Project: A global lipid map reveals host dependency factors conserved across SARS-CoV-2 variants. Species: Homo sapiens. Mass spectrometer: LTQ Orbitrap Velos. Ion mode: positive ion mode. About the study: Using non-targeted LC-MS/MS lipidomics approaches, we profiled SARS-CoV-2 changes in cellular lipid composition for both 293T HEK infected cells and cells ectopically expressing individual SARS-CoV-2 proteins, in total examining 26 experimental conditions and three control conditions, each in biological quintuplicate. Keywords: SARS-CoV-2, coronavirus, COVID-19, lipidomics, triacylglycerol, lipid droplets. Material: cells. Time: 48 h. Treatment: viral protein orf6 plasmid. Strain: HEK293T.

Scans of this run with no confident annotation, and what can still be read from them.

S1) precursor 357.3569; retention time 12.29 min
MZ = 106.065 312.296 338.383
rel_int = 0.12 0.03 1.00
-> The ion is C22H46NO2+. The selected precursor is its M+1 isotope peak.

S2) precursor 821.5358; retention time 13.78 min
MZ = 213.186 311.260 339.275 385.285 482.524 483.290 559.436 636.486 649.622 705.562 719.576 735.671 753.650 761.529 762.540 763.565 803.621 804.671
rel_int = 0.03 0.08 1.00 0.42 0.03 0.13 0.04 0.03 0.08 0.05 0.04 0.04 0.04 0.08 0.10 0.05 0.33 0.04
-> Best ion formula, uncertain: C46H78O10P+. A better scan would help confirm this. Much of the strong signal is not assigned to this ion.

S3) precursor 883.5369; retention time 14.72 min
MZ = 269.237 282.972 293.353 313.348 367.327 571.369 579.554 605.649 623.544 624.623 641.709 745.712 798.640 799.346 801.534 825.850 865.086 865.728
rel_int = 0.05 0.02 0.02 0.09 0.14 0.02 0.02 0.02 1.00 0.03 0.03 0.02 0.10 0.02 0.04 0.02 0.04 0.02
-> Best ion formula, uncertain: C47H80O13P+. A better scan would help confirm this.

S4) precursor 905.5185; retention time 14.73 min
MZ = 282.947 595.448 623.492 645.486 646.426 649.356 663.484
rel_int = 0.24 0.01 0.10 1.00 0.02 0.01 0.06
assignment = [C4H5NaO11P+] - [C37H67O7+] - - - -
-> Tentatively the lipid PI 38:6 (C47H79O13P, [M+Na]+). This ion alone may not settle the call. (p = 0.66)

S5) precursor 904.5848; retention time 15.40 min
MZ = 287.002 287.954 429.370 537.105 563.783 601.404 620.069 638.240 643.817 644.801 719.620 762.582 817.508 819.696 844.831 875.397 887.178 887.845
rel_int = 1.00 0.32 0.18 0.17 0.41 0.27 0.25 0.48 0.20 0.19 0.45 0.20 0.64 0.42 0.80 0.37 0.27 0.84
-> Best ion formula, uncertain: C47H85NO13P+. The selected precursor is its M+2 isotope peak.

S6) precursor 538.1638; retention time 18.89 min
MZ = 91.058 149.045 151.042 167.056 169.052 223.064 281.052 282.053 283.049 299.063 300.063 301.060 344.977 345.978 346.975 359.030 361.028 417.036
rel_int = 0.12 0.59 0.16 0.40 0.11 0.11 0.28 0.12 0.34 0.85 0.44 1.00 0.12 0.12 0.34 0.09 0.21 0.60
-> Fragments with one fitting formula: 149.045 C5H9O5+. No confident formula. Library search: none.

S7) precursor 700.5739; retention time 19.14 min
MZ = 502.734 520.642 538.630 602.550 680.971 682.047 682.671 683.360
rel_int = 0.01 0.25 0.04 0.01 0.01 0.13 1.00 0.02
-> Best ion formula, uncertain: C40H78NO8+. A better scan would help confirm this. Much of the strong signal is not assigned to this ion.

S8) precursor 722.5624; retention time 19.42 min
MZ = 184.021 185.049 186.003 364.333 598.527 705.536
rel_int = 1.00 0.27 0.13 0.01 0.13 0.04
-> Ranked ion formulas (unconfirmed): C39H82NO6P2+ (score 0.15, explains 96%). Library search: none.

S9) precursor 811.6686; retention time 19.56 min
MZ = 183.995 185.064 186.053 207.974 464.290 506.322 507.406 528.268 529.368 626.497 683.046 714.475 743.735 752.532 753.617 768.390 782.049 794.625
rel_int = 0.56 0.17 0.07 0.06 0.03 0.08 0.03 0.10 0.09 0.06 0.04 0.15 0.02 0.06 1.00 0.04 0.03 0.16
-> Best ion formula, uncertain: C45H93N2NaO6P+.

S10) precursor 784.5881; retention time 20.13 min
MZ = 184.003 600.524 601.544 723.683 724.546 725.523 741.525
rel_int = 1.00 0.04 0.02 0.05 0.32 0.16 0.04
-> Likely formula C44H82NO8P ([M+H]+, ion C44H83NO8P+). (p = 0.79)

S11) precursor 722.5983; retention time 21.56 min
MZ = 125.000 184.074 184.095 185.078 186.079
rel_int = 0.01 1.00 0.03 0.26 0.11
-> Ranked ion formulas (unconfirmed): C45H82NNaO2P+ (score 0.24, explains 68%). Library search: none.

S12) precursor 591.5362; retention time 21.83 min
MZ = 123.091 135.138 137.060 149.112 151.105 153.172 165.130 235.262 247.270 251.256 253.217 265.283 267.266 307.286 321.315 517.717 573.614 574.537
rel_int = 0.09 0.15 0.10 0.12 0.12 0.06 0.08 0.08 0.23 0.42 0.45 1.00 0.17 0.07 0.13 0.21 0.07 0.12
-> Best ion formula, uncertain: C38H71O4+. Much of the strong signal is not assigned to this ion.

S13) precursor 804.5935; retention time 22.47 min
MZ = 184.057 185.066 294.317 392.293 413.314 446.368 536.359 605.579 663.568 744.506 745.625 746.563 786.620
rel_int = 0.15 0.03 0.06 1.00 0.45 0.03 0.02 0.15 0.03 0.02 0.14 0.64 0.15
assignment = - - [C20H40N+] [C20H43NO4P+] - - - - - - - [C45H79O6P+•] -
-> Best ion formula, uncertain: C47H83NO7P+. Likely class: Glycerophospholipids. (p = 0.82)

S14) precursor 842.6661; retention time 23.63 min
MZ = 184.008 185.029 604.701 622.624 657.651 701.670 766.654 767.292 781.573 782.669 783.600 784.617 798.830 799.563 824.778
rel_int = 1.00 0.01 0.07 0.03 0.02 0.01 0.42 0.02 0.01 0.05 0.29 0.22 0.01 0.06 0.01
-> Best ion formula, uncertain: C48H93NO8P+. (p = 0.51)

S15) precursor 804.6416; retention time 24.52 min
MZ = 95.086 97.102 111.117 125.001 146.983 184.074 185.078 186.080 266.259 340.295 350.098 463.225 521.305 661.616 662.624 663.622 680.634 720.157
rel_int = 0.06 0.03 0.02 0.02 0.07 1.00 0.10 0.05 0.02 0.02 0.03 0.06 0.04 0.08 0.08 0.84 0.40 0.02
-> Losses from the precursor: C2H8NO4P to 663.622. Fragments with one fitting formula: 95.086 C7H11+. No confident formula. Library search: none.

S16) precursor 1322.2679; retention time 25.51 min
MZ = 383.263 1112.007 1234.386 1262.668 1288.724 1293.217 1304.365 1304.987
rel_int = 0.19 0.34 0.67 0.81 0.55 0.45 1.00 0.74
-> Best ion formula, uncertain: C84H166N2NaO6+. This ion alone may not settle the call.

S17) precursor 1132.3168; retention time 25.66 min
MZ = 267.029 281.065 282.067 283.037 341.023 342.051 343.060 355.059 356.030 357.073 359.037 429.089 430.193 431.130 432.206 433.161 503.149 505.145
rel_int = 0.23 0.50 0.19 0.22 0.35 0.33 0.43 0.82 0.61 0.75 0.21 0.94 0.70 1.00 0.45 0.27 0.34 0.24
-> Likely siloxane background ion. A better scan would help confirm this. (p = 0.93)

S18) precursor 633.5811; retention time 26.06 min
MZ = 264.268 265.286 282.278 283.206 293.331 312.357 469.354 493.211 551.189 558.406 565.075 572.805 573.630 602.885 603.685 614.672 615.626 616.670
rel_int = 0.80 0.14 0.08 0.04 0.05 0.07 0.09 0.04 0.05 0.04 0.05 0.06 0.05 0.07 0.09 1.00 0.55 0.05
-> Best ion formula, uncertain: C39H78NaO4+. This ion alone may not settle the call.

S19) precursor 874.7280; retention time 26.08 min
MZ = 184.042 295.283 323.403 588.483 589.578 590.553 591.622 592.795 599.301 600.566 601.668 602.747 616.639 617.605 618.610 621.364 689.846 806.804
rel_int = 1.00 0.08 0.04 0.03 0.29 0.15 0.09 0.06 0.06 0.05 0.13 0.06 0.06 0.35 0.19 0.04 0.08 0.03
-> Best ion formula, uncertain: C50H101NO8P+. A better scan would help confirm this.

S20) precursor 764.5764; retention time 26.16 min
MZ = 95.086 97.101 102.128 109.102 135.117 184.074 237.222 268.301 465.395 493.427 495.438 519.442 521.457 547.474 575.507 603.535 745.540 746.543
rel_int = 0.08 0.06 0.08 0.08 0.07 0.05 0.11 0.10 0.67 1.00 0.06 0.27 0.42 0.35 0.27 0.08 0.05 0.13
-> Fragments with one fitting formula: 135.117 C10H15+, 109.102 C8H13+, 102.128 C6H16N+, 97.101 C7H13+, 95.086 C7H11+. No confident formula. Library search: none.

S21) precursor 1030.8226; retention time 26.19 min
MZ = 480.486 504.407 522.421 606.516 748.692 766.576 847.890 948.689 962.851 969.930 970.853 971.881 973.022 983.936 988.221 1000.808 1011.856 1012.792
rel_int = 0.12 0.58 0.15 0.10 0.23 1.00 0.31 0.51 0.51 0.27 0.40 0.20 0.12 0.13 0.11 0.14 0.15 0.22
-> Tentatively the lipid PC 54:6 (C62H113NO8P, [M]+).

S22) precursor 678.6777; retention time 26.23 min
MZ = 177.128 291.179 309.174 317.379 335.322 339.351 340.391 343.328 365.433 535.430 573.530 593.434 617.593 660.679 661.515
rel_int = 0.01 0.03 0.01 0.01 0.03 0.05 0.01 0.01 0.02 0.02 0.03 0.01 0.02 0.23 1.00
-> Best ion formula, uncertain: C44H88NO3+. A better scan would help confirm this. Much of the strong signal is not assigned to this ion.

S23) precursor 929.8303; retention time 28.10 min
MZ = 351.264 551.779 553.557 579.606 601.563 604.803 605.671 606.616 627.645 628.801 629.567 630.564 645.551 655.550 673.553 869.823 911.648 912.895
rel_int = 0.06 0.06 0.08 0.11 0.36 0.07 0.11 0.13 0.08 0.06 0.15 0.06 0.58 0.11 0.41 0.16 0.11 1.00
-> Best ion formula, uncertain: C58H109N2O6+. This ion alone may not settle the call.

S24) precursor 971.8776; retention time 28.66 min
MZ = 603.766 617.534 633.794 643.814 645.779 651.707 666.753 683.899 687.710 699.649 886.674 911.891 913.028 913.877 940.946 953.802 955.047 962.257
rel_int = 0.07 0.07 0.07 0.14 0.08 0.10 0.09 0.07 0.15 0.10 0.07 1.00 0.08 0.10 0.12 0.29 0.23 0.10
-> Best ion formula, uncertain: C61H115N2O6+. This ion alone may not settle the call.

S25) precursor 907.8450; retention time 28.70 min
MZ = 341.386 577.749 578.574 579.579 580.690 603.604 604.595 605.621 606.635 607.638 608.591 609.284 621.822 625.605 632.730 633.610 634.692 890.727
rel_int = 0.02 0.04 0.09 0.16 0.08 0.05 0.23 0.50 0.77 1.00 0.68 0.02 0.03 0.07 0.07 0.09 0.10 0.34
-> Best ion formula, uncertain: C56H111N2O6+. This ion alone may not settle the call.

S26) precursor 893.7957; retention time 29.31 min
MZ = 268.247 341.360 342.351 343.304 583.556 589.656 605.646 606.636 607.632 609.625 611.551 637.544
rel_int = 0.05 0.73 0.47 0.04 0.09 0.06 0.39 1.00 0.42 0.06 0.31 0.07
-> Best ion formula, uncertain: C57H106NaO5+. This ion alone may not settle the call.

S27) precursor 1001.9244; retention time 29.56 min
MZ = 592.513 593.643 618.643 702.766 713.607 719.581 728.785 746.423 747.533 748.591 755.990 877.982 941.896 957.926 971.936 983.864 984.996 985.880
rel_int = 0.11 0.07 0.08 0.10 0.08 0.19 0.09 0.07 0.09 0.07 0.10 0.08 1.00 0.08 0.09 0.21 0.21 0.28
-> Best ion formula, uncertain: C63H121N2O6+. This ion alone may not settle the call.
